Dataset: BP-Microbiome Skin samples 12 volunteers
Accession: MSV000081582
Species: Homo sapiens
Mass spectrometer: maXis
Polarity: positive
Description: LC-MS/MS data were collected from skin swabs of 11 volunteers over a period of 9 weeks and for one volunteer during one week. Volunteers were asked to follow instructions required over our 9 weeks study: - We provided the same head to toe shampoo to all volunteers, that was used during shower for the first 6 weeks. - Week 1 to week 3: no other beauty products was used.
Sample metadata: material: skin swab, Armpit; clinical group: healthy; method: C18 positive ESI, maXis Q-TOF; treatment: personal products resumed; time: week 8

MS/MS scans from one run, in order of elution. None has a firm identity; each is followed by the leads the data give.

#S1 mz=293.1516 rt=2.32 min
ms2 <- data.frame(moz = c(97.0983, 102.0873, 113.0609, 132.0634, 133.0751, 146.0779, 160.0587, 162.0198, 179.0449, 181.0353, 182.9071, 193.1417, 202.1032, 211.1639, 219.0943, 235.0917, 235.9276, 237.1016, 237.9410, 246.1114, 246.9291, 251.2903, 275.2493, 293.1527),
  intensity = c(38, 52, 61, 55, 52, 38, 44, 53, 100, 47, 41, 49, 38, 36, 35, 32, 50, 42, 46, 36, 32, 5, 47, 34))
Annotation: Tentative composition C12H25N2O4S+. This scan alone may not settle the call. Some main peaks are unassigned, so the spectrum may be mixed.

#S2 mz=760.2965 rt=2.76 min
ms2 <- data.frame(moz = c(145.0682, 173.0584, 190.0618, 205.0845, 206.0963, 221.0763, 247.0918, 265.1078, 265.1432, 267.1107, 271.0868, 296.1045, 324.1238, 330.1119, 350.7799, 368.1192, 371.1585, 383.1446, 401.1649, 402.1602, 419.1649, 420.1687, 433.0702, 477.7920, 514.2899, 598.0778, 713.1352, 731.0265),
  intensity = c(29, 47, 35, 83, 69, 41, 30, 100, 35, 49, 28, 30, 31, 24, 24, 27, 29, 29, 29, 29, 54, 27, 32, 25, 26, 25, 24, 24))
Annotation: Tentative composition C34H50NO18+. Estimated probability 0.56.
Assigned peaks: m/z 173.0584 C11H9O2+; m/z 205.0845 C12H13O3+; m/z 206.0963 C15H12N+; m/z 265.1078 C14H17O5+; m/z 265.1432 C15H21O4+; m/z 324.1238 C19H18NO4+; m/z 330.1119 C21H16NO3+; m/z 368.1192 C13H22NO11+; m/z 383.1446 C29H19O+; m/z 401.1649 C15H29O12+; m/z 402.1602 C14H28NO12+

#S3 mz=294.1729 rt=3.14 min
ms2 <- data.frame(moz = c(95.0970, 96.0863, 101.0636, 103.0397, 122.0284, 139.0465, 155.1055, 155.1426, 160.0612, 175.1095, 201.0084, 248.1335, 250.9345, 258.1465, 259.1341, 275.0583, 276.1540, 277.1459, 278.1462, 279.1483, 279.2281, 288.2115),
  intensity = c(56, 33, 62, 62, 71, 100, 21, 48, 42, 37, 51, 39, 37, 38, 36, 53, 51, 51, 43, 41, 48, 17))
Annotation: Mass differences fit NH3 to 277.1459, H2O + NH3 to 259.1341. No confident formula. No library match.

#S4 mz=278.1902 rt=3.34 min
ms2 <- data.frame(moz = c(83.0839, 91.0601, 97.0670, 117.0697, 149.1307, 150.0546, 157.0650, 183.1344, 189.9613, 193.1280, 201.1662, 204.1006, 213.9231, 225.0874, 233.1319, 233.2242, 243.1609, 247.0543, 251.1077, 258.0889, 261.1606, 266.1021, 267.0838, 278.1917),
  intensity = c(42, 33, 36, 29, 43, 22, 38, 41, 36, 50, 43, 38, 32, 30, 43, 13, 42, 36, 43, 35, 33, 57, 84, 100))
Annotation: Mass differences fit C2H7N to 233.1319. By mass alone: 117.0697 C9H9+. No confident formula. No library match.

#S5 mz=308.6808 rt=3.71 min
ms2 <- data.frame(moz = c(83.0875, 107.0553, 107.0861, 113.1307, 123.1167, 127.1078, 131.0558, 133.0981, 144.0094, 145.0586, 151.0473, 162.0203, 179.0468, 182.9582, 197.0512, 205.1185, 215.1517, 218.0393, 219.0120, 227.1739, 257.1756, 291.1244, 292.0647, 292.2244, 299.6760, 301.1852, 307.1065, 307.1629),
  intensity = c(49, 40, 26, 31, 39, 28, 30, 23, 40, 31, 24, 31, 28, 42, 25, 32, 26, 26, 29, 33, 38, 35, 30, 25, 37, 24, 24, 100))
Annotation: By mass alone: 107.0861 C8H11+. No confident formula. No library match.

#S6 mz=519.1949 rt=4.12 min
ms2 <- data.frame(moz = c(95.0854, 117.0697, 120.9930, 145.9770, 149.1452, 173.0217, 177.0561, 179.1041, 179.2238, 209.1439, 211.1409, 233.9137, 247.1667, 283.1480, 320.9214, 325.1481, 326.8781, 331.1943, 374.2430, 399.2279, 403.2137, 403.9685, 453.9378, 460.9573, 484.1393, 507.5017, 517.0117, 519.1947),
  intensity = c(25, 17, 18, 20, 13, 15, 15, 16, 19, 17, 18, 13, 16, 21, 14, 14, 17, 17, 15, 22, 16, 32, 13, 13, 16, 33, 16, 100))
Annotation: By mass alone: 117.0697 C9H9+, 95.0854 C7H11+. No confident formula. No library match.

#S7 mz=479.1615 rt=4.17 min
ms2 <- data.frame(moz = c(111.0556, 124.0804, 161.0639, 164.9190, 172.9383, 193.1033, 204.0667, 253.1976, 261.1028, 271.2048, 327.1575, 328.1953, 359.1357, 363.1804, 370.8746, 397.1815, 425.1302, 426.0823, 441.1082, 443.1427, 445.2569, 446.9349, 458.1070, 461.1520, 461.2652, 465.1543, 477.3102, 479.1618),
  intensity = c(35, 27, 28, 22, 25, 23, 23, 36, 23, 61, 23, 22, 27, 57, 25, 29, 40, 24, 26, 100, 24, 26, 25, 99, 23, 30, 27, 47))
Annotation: Mass differences fit H2O to 461.1520, 2 H2O to 443.1427, 3 H2O to 425.1302. By mass alone: 111.0556 C5H7N2O+. No confident formula. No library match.

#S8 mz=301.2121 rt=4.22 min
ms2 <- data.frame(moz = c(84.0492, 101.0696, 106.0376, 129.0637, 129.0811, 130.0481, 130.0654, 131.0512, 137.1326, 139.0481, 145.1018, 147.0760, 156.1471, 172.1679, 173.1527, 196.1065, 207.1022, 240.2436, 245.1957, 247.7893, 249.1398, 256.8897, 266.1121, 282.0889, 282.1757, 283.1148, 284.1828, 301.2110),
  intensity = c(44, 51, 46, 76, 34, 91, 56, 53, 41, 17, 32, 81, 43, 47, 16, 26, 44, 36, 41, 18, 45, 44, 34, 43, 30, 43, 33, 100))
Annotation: Ion formula C15H29N2O4+; adduct and structure open. Some main peaks are unassigned, so the spectrum may be mixed.

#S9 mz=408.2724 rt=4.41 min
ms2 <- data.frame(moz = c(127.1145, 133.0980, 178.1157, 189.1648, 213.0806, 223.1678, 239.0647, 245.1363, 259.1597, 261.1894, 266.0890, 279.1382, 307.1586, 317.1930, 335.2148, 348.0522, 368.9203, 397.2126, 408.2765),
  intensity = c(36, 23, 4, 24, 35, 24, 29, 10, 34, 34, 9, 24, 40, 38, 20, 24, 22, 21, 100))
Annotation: Tentative composition C23H38NO5+. This scan alone may not settle the call. Some main peaks are unassigned, so the spectrum may be mixed.

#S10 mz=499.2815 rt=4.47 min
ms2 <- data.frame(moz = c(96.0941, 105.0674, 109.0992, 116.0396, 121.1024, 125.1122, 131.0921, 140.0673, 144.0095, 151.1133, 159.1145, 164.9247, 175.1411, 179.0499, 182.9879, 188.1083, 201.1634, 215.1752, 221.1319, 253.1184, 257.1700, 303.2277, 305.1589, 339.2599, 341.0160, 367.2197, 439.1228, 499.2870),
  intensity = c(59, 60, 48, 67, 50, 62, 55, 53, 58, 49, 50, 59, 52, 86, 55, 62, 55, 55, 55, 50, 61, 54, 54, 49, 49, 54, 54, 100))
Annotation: [M+H]+ of C25H42N2O6S; a weak lead is Leukotriene D-3, CCCCCCCCC=CC=CC=CC(SCC(N)C(=O)NCC(=O)O)C(O)CCCC(=O)O or something close to it. This scan alone may not settle the call. Estimated probability 0.65.
Assigned peaks: m/z 121.1024 C9H13+; m/z 188.1083 C12H14NO+; m/z 201.1634 C15H21+; m/z 215.1752 C11H23N2O2+; m/z 253.1184 C12H17N2O4+; m/z 257.1700 C13H25N2OS+; m/z 303.2277 C15H31N2O4+; m/z 305.1589 C18H25O2S+; m/z 499.2870 C25H43N2O6S+ (precursor)
Candidates for C25H42N2O6S [M+H]+, with the chance of each: Leukotriene D-3, CCCCCCCCC=CC=CC=CC(SCC(N)C(=O)NCC(=O)O)C(O)CCCC(=O)O (65%); something else (35%)

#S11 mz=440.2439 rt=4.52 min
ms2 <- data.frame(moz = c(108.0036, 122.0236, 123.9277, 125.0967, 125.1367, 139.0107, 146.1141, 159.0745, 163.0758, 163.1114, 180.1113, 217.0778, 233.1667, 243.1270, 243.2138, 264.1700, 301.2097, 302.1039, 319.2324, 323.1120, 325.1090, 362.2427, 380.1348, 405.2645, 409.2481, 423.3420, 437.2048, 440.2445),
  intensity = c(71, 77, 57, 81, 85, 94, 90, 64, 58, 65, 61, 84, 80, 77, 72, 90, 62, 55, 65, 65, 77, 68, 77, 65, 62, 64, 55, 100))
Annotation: Tentative composition C21H39NNaO5S+. Another ion of the same compound would help confirm this.

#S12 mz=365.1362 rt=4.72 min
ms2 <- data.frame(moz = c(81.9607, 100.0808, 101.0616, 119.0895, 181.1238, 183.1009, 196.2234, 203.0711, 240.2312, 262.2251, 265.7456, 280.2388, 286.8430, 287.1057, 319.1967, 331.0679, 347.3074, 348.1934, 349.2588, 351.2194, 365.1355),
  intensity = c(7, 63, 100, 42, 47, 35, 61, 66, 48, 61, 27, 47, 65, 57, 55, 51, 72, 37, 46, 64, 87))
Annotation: Tentative composition C20H22NaO5+. Another ion of the same compound would help confirm this. Some main peaks are unassigned, so the spectrum may be mixed.

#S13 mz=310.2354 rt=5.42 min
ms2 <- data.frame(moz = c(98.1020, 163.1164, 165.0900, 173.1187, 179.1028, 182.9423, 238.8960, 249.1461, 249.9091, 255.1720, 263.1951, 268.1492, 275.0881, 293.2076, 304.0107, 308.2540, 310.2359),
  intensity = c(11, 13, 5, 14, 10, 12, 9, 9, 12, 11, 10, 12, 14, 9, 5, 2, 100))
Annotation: Ion formula C16H33NNaO3+; adduct and structure open. Another ion of the same compound would help confirm this.

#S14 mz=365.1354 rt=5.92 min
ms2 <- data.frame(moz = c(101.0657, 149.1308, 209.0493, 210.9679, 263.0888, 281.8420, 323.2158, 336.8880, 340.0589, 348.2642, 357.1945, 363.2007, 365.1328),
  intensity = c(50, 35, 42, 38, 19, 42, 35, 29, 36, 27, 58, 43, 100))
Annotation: Tentative composition C20H22NaO5+. Another ion of the same compound would help confirm this. Some main peaks are unassigned, so the spectrum may be mixed.

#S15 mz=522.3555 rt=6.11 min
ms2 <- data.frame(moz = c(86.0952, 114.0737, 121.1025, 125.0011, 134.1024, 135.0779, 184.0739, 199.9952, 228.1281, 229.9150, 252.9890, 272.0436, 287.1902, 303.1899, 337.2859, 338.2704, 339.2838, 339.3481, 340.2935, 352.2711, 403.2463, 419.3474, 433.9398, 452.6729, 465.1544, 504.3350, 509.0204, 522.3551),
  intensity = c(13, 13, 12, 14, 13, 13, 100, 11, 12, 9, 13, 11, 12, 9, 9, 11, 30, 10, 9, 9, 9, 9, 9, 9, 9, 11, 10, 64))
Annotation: Tentative composition C26H53NO7P+. Estimated probability 0.82.
Assigned peaks: m/z 86.0952 C5H12N+; m/z 121.1025 C9H13+; m/z 125.0011 C2H6O4P+; m/z 199.9952 C3H7NO7P+; m/z 338.2704 C20H36NO3+; m/z 522.3551 C26H53NO7P+ (precursor)

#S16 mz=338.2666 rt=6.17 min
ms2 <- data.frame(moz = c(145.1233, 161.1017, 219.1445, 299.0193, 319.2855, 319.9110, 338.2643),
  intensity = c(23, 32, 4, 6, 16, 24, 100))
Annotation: Tentative composition C18H37NNaO3+. Another ion of the same compound would help confirm this.

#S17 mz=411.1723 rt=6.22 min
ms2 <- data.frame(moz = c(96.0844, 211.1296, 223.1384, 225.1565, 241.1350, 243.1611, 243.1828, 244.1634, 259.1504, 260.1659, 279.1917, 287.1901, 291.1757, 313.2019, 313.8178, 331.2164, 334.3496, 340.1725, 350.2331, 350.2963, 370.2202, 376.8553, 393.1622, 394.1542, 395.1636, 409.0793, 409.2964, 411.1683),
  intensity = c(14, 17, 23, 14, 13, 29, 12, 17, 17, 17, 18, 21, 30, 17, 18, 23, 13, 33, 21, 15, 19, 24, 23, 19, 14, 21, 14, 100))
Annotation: Mass differences fit H2O to 393.1622, SO3 to 331.2164. No confident formula. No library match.

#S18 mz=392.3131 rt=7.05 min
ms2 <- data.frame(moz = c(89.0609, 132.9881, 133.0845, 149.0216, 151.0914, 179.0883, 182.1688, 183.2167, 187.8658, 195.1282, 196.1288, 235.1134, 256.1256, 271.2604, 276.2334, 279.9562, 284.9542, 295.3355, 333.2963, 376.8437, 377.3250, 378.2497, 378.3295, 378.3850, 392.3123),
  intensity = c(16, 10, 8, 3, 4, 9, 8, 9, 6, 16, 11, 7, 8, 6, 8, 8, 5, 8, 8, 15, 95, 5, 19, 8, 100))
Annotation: Ion formula C22H43NNaO3+; adduct and structure open. Another ion of the same compound would help confirm this. Some main peaks are unassigned, so the spectrum may be mixed.

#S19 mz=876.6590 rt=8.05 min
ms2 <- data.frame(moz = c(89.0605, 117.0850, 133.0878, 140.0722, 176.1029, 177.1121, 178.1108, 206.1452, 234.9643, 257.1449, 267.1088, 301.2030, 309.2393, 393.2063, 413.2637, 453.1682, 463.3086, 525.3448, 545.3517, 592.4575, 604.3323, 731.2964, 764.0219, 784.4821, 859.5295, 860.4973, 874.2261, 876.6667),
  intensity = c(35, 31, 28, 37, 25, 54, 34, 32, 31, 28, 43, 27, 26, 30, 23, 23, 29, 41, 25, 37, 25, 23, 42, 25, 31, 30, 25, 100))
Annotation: Tentative composition C44H94NO15+. The call may need more than this one scan.

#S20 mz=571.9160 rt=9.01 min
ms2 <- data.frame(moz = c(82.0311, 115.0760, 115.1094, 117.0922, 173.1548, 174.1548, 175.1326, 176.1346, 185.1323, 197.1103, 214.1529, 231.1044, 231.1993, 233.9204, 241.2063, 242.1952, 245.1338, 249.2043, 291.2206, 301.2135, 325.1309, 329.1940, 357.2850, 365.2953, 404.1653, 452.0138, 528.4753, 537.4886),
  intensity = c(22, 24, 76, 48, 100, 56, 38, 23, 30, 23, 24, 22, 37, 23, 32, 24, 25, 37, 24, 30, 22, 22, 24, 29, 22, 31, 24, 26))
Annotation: By mass alone: 173.1548 C10H21O2+, 117.0922 C6H13O2+. No confident formula. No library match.
